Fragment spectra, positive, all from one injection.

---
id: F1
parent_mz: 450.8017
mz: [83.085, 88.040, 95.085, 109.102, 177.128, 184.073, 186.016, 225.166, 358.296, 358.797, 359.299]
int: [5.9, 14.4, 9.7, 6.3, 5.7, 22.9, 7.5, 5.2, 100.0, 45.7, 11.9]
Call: Small ions: 109.102 C8H13+, 95.085 C7H11+, 88.040 C3H6NO2+, 83.085 C6H11+. Eluted at 1173 s.

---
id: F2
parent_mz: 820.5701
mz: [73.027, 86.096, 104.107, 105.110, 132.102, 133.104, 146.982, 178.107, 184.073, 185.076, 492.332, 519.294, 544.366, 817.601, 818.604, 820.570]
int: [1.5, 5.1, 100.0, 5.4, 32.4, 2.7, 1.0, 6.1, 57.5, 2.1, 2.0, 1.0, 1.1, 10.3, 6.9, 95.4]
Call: Small ions: 132.102 C6H14NO2+, 104.107 C5H14NO+, 86.096 C5H12N+. Possible markers: 104.107 (choline). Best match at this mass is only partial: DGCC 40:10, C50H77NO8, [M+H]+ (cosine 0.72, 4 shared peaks). Eluted at 1179 s.

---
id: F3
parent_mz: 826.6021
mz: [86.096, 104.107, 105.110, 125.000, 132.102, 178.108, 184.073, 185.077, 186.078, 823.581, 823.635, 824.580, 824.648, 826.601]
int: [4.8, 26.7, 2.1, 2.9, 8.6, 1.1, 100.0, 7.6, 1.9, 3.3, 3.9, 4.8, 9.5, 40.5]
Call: Small ions: 132.102 C6H14NO2+, 104.107 C5H14NO+. Possible markers: 104.107 (choline). Eluted at 1180 s.

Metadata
Source: Orbicella faveolata
MS platform: impact II
Preparation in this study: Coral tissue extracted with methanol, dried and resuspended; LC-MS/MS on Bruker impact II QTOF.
Material: coral tissue extract
Time: Winter
Study: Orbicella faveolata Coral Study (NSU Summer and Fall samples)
